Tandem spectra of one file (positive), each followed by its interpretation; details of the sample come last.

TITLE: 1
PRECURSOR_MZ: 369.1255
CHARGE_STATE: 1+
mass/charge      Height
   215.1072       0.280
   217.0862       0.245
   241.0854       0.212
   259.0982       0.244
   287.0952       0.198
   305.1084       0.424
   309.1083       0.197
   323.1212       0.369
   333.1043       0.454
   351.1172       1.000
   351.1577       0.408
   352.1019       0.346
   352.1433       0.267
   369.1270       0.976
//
Precursor loses 2 H2O to 333.1043, CH2O2 to 323.1212, CH2O2 + H2O to 305.1084. Candidate ion formulas, none certain: C20H21N2O3S+ (score 0.37, explains 73%). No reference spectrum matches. Retention time: 2.1 min.

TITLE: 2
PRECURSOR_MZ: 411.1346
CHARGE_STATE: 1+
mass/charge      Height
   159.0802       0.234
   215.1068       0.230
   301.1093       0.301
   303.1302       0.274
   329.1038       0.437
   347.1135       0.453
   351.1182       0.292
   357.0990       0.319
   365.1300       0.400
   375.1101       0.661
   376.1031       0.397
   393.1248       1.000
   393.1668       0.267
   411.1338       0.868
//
Precursor loses H2O to 393.1248, CH2O2 to 365.1300. Candidate ion formulas, none certain: C20H22F3N2O2S+ (score 0.34, explains 76%). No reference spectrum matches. Retention time: 2.3 min.

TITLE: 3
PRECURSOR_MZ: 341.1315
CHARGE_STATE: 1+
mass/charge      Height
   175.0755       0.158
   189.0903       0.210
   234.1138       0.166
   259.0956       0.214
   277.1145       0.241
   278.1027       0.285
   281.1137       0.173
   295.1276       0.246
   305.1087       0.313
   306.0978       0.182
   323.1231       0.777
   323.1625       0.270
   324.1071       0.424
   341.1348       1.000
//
Precursor loses CH2O2 + H2O to 277.1145. No formula scored well. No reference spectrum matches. Retention time: 2.3 min.

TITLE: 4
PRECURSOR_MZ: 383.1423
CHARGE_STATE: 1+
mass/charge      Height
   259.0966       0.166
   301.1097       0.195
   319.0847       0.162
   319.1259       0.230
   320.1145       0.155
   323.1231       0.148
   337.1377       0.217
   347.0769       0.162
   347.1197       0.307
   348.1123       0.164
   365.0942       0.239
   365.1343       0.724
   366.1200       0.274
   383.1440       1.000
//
Best ion formula, uncertain: C17H23N2O8+. Retention time: 2.3 min.
Fragment ions: 383.1440 C17H23N2O8+ precursor; 366.1200 C17H20NO8+; 365.1343 C17H21N2O7+; 323.1231 C15H19N2O6+; 319.1259 C13H21NO8+•; 259.0966 C15H15O4+

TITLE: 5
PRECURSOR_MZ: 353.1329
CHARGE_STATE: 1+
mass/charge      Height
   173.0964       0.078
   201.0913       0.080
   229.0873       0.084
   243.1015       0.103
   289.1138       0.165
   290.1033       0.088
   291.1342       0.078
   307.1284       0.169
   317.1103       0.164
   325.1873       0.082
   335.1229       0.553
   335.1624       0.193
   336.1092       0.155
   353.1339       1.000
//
Best ion formula, uncertain: C16H21N2O7+. Retention time: 2.3 min.
Fragment ions: 353.1339 C16H21N2O7+ precursor; 336.1092 C16H18NO7+; 335.1229 C16H19N2O6+; 307.1284 C15H19N2O5+; 291.1342 C15H19N2O4+; 290.1033 C15H16NO5+; 243.1015 C15H15O3+; 201.0913 C13H13O2+; 173.0964 C12H13O+

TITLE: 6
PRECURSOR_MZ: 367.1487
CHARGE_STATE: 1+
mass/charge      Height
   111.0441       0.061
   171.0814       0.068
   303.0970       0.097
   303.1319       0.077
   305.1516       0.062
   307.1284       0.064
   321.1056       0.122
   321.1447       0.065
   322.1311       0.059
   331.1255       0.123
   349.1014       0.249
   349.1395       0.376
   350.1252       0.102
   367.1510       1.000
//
Best ion formula, uncertain: C17H23N2O7+. This scan alone may not settle the call. Retention time: 2.2 min.
Fragment ions: 367.1510 C17H23N2O7+ precursor; 349.1395 C17H21N2O6+; 321.1447 C16H21N2O5+; 307.1284 C15H19N2O5+; 303.1319 C13H21NO7+•; 303.0970 C15H15N2O5+; 171.0814 C12H11O+; 111.0441 C6H7O2+

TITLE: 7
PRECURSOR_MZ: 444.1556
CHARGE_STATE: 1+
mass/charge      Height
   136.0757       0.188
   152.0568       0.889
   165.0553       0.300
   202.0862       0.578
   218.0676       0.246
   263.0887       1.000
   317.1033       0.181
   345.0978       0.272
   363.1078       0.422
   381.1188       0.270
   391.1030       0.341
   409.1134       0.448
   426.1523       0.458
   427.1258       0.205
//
Low-mass fragments fit 136.0757 C8H10NO+. No formula scored well. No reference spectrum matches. Retention time: 2.2 min.

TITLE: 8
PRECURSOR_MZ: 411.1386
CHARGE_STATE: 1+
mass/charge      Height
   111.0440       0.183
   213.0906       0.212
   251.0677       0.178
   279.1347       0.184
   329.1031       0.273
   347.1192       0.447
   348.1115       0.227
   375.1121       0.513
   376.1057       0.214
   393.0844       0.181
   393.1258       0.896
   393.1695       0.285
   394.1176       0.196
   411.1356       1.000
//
Best ion formula, uncertain: C18H23N2O9+. This scan alone may not settle the call. Retention time: 2.1 min.

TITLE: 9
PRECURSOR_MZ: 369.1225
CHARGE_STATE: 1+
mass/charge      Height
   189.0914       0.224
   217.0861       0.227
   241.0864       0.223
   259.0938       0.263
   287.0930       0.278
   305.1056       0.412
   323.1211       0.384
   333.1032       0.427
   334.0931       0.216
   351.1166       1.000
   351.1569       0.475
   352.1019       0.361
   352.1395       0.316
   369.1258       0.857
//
Precursor loses CH2O2 + H2O to 305.1056. No formula scored well. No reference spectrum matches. Retention time: 2.3 min.

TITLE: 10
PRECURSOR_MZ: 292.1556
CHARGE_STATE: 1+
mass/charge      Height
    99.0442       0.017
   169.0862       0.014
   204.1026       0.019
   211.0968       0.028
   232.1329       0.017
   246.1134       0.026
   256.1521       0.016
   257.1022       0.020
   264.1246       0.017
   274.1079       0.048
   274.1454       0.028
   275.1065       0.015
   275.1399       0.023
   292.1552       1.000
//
Precursor loses H2O to 274.1454, C2H4 to 264.1246, C2H6O to 246.1134. Low-mass fragments fit 99.0442 C5H7O2+. No formula scored well. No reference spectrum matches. Retention time: 2.3 min.

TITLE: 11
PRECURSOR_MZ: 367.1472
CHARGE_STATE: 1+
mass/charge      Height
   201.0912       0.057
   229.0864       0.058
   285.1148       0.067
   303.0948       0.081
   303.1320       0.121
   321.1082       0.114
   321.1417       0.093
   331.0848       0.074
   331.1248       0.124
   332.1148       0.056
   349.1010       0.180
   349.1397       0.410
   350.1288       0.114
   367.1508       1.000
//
Likely metal adduct ion. Retention time: 2.3 min.

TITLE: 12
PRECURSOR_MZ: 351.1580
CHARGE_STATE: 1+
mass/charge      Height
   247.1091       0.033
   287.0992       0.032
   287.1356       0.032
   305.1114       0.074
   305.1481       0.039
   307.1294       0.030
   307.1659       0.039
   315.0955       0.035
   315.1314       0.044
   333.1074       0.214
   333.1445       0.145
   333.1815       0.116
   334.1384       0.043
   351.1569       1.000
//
No formula scored well. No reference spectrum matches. Retention time: 2.1 min.

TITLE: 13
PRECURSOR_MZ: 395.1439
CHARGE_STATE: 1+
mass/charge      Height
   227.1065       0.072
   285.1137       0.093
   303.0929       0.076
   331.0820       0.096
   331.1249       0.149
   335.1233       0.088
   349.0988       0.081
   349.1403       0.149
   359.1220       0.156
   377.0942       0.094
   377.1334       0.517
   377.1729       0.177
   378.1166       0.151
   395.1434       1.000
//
Best ion formula, uncertain: C18H23N2O8+. Retention time: 2.2 min.
Fragment ions: 395.1434 C18H23N2O8+ precursor; 377.1334 C18H21N2O7+; 349.1403 C17H21N2O6+; 335.1233 C16H19N2O6+; 331.1249 C14H21NO8+•; 331.0820 C17H15O7+; 227.1065 C15H15O2+

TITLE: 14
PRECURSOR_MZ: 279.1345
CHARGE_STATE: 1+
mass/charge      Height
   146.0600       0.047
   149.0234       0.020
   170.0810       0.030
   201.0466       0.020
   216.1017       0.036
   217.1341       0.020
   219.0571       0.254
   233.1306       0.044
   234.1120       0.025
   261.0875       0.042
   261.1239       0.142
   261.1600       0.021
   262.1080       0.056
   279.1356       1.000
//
Best ion formula, uncertain: C14H19N2O4+. This ion alone may not settle the call. Retention time: 2.1 min.

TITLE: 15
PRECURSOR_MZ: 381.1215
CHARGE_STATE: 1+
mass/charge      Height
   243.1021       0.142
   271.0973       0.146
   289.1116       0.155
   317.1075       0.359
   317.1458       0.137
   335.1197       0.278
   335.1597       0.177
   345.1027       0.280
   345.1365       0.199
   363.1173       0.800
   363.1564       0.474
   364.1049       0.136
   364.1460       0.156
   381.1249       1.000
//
No formula scored well. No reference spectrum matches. Retention time: 2.3 min.

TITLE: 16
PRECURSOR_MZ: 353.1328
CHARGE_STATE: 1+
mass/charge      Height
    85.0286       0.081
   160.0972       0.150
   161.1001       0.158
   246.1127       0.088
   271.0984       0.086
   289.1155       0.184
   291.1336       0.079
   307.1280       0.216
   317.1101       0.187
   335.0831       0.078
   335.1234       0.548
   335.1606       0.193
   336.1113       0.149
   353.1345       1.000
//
Reads as calcium adduct ion (CaC11H27N3O5S+). Retention time: 2.2 min.

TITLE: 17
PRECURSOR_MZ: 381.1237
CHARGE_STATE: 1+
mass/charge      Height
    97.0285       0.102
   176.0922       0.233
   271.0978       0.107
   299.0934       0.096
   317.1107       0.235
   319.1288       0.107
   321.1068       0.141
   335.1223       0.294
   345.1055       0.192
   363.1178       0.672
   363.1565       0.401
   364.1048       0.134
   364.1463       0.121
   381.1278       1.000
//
Low-mass fragments fit 97.0285 C5H5O2+. No formula scored well. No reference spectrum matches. Retention time: 2.1 min.

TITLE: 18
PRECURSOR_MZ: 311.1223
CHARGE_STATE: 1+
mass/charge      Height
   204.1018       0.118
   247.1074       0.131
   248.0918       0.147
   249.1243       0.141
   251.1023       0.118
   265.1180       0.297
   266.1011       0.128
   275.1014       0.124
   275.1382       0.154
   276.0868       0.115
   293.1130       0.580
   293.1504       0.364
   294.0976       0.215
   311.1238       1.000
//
Best ion formula, uncertain: C14H19N2O6+. This scan alone may not settle the call. Retention time: 2.1 min.
Fragment ions: 311.1238 C14H19N2O6+ precursor; 294.0976 C14H16NO6+; 293.1130 C14H17N2O5+; 276.0868 C14H14NO5+; 275.1014 C14H15N2O4+; 266.1011 C13H16NO5+; 265.1180 C13H17N2O4+; 251.1023 C12H15N2O4+; 249.1243 C13H17N2O3+; 248.0918 C13H14NO4+; 247.1074 C13H15N2O3+; 204.1018 C12H14NO2+
Ranked candidates for C14H18N2O6 [M+H]+: NC(=O)CCC(NC(Cc1ccc(O)cc1)C(=O)O)C(=O)O 11%; something else 89%

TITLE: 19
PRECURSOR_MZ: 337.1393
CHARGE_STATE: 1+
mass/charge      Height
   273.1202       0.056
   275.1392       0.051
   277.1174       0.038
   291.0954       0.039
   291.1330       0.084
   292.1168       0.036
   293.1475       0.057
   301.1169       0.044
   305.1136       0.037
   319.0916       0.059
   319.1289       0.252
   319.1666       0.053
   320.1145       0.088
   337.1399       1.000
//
C16H21N2O6+; most likely C16H20N2O6 as [M+H]+. No structure assigned. Retention time: 2.2 min.
Fragment ions: 337.1399 C16H21N2O6+ precursor; 319.1289 C16H19N2O5+; 305.1136 C15H17N2O5+; 292.1168 C15H18NO5+; 291.1330 C15H19N2O4+; 277.1174 C14H17N2O4+; 275.1392 C15H19N2O3+; 273.1202 C12H19NO6+•

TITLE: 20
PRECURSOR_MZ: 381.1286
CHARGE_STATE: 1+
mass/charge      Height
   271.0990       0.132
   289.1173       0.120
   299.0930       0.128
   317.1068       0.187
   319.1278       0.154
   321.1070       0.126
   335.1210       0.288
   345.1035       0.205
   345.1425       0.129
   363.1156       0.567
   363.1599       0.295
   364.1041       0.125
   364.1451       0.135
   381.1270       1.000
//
Precursor loses C2H4O2 to 321.1070. No formula scored well. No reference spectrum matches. Retention time: 2.2 min.

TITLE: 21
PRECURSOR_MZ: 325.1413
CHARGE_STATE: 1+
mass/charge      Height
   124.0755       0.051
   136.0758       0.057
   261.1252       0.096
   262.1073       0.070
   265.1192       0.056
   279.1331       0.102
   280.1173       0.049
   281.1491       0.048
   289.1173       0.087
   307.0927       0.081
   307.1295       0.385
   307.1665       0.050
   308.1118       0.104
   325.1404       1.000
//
C15H21N2O6+; most likely C15H20N2O6 as [M+H]+. No structure assigned. Retention time: 2.2 min.
Fragment ions: 325.1404 C15H21N2O6+ precursor; 308.1118 C15H18NO6+; 307.1295 C15H19N2O5+; 289.1173 C15H17N2O4+; 281.1491 C14H21N2O4+; 280.1173 C14H18NO5+; 279.1331 C14H19N2O4+; 265.1192 C13H17N2O4+; 262.1073 C14H16NO4+; 136.0758 C8H10NO+; 124.0755 C7H10NO+

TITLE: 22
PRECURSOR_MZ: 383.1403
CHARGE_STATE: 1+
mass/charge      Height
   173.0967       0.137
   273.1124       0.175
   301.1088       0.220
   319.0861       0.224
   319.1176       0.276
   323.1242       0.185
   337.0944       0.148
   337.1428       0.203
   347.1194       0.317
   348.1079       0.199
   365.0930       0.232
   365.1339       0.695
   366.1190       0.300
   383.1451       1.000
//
Precursor loses 2 H2O to 347.1194. No formula scored well. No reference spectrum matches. Retention time: 2.3 min.

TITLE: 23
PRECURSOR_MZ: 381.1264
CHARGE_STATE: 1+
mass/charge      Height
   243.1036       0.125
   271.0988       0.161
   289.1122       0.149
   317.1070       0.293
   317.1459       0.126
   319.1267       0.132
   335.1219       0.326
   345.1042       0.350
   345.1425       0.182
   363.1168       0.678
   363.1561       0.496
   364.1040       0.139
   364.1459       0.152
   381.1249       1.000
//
Precursor loses H2O to 363.1168, CH2O2 to 335.1219. No formula scored well. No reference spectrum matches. Retention time: 2.3 min.

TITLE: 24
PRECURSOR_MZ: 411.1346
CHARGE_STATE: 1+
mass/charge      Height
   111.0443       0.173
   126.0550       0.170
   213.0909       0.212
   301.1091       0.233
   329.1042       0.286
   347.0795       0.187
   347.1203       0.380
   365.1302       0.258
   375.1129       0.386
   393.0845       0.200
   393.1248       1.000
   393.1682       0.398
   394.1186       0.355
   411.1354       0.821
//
Best ion formula, uncertain: C22H20FN2O5+. Retention time: 2.2 min.
Fragment ions: 411.1354 C22H20FN2O5+ precursor; 393.1248 C22H18FN2O4+; 375.1129 C22H16FN2O3+; 365.1302 C21H18FN2O3+; 347.1203 C21H16FN2O2+; 347.0795 C20H13NO5+•; 329.1042 C21H15NO3+•; 301.1091 C20H15NO2+•; 213.0909 C14H13O2+; 126.0550 C6H8NO2+

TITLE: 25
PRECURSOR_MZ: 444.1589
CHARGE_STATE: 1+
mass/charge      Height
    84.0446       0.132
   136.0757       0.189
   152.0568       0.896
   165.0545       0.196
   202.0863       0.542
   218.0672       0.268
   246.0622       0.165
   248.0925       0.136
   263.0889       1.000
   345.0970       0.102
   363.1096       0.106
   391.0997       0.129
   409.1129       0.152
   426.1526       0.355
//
Low-mass fragments fit 136.0757 C8H10NO+, 84.0446 C4H6NO+. No formula scored well. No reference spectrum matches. Retention time: 2.2 min.

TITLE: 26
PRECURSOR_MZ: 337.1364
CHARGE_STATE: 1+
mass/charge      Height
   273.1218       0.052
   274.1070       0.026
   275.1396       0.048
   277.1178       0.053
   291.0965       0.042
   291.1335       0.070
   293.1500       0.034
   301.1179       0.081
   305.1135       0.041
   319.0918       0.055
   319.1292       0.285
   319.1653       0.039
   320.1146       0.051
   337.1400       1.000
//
No formula scored well. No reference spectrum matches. Retention time: 2.1 min.

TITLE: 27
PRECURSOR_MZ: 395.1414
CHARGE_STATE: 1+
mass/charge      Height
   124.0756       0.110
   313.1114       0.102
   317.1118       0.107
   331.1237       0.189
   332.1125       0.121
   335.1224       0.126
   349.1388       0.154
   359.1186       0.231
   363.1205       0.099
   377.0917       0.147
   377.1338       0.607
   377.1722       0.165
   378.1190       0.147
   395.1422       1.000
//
Low-mass fragments fit 124.0756 C7H10NO+. No formula scored well. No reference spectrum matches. Retention time: 2.3 min.

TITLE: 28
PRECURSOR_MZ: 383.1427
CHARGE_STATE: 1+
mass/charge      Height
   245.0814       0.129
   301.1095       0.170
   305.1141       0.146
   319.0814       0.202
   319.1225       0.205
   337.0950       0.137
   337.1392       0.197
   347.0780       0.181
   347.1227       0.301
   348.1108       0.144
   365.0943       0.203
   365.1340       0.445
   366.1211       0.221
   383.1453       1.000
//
Best ion formula, uncertain: C17H23N2O8+. Retention time: 2.1 min.
Fragment ions: 383.1453 C17H23N2O8+ precursor; 365.1340 C17H21N2O7+; 347.1227 C17H19N2O6+; 337.1392 C16H21N2O6+; 319.0814 C16H15O7+; 305.1141 C15H17N2O5+; 245.0814 C14H13O4+

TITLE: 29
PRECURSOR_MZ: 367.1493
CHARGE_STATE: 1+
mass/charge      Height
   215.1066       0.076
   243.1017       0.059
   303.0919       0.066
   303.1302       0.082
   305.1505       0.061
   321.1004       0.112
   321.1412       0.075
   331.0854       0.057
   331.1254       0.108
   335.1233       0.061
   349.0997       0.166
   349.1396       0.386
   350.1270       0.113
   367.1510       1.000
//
Composition C17H23N2O7+; not identified further. This scan alone may not settle the call. Retention time: 2.3 min.
Fragment ions: 367.1510 C17H23N2O7+ precursor; 349.1396 C17H21N2O6+; 335.1233 C16H19N2O6+; 305.1505 C16H21N2O4+; 303.1302 C13H21NO7+•; 243.1017 C15H15O3+; 215.1066 C14H15O2+

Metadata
Source given for the study: environmental samples
Instrument: Q Exactive
Sample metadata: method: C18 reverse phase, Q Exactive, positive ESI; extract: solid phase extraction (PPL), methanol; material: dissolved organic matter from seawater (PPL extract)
Data set: Lab ETNP 2017 and 2018
